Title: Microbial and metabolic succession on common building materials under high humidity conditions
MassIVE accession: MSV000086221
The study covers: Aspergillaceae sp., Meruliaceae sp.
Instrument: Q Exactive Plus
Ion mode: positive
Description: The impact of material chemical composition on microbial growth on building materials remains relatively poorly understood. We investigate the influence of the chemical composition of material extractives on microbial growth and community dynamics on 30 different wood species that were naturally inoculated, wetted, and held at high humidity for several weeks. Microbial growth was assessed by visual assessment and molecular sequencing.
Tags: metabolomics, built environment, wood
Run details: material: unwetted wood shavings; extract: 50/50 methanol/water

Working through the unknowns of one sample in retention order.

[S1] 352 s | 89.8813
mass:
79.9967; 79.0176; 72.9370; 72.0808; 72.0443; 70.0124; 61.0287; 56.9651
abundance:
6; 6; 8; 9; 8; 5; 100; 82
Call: No confident formula. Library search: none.

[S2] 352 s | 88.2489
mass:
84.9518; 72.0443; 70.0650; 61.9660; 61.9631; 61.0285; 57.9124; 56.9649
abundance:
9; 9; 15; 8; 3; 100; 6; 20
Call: No confident formula. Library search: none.

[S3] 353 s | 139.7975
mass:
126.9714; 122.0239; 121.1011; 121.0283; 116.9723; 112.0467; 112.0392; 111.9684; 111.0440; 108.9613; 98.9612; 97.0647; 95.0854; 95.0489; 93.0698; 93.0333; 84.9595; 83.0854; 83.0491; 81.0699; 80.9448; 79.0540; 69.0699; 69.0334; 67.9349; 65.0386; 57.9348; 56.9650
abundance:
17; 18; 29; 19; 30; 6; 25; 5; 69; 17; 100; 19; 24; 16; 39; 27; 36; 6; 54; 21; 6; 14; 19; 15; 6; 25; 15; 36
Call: No confident formula. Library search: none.

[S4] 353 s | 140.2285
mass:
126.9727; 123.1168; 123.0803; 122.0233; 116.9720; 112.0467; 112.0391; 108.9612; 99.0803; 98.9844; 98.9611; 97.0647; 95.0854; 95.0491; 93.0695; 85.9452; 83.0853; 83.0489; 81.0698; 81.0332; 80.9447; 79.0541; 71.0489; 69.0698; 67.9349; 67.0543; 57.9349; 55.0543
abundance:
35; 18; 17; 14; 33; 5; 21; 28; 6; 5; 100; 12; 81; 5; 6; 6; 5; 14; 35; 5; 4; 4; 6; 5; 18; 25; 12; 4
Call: No confident formula. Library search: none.

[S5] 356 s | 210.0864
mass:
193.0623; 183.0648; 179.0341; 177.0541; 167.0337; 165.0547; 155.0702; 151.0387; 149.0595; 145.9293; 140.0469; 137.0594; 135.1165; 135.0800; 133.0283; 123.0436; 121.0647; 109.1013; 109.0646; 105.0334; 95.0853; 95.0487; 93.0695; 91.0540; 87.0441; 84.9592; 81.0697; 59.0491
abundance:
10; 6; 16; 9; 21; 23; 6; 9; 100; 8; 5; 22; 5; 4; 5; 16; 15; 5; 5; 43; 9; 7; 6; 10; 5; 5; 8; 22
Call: Tentative composition C9H12N3O3+.

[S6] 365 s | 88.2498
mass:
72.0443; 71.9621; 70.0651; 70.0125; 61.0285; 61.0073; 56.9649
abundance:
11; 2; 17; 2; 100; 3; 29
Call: No confident formula. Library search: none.

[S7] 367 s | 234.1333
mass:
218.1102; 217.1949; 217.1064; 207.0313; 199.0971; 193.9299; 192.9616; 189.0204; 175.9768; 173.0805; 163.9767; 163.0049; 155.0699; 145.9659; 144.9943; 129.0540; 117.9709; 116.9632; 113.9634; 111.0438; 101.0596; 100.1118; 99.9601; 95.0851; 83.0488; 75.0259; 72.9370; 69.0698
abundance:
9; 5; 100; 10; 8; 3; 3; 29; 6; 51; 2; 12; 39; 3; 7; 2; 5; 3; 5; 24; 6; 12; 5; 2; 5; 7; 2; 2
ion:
-; -; C10H17O5+ (NH3 lost); -; C10H15O4+ (H2O + NH3 lost); -; -; -; -; C8H13O4+ (C2H7NO lost); -; -; C8H11O3+ (C2H9NO2 lost); -; -; -; -; -; -; C6H7O2+; C5H9O2+; -; -; -; C5H7O+; -; -; -
Call: Tentatively Lactone G (AA-DEG), O=C1CCCCC(=O)OCCOCCO1 (C10H16O5, [M+NH4]+). (p = 0.53).
Chance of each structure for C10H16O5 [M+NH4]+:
  Lactone G (AA-DEG), O=C1CCCCC(=O)OCCOCCO1 53%
  none of these 47%

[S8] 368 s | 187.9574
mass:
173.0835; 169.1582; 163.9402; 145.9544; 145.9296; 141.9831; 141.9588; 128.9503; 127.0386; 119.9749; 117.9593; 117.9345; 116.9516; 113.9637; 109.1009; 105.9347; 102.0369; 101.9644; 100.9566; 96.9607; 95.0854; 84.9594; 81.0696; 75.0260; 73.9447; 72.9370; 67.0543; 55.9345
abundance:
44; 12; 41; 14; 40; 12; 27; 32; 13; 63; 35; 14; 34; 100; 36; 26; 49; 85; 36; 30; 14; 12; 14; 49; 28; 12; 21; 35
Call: Reads as inorganic or metal-containing ion. (p = 0.80)

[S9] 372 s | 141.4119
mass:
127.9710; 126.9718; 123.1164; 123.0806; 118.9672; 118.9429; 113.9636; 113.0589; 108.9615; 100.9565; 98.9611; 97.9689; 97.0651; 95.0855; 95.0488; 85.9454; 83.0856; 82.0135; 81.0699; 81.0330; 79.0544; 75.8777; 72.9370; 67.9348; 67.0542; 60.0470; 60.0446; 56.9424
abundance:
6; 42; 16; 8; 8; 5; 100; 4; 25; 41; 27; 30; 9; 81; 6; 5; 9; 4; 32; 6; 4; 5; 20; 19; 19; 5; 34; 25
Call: No confident formula. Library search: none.

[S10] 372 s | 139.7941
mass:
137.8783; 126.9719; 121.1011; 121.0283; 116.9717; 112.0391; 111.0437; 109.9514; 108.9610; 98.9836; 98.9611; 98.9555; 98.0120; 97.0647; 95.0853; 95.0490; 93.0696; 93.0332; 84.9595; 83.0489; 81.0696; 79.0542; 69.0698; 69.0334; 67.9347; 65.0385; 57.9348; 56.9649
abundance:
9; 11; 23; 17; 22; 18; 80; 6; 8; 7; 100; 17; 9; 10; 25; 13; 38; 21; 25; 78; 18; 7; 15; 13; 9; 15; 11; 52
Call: No confident formula. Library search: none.

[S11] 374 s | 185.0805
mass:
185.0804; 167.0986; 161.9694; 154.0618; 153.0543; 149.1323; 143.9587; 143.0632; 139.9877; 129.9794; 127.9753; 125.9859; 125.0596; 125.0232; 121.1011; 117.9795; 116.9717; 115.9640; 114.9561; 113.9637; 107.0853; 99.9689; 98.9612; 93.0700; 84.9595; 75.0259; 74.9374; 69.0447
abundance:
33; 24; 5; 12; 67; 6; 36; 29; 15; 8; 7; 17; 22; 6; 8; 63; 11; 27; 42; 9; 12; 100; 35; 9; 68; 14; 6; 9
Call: Likely formula C9H12O4 ([M+H]+, ion C9H13O4+). Much of the strong signal is not assigned to this ion.

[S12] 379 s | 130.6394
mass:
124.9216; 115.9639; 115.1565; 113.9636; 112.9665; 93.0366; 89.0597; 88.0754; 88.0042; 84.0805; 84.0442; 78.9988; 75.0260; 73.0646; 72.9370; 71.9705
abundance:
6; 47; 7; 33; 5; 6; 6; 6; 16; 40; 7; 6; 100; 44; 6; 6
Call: No confident formula. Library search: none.

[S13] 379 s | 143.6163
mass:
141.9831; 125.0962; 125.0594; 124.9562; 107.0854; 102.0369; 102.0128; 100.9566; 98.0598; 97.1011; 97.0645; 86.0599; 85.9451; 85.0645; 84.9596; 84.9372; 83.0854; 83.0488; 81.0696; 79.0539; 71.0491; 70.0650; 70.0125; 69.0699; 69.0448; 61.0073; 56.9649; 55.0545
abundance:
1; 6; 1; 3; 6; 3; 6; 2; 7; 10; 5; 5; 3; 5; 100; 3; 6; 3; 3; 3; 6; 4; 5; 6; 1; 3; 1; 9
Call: No confident formula. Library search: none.

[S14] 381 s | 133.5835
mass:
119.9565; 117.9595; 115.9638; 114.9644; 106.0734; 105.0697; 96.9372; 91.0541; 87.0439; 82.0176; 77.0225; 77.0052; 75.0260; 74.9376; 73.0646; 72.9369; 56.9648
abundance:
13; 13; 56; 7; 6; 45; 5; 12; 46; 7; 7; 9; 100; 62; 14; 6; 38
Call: No confident formula. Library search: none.

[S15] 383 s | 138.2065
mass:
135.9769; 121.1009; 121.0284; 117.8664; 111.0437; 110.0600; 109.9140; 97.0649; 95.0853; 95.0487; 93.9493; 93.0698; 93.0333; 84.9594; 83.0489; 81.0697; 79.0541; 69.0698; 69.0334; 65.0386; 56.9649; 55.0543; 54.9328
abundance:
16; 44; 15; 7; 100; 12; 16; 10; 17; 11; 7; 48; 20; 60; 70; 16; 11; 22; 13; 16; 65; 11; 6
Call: No confident formula. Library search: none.
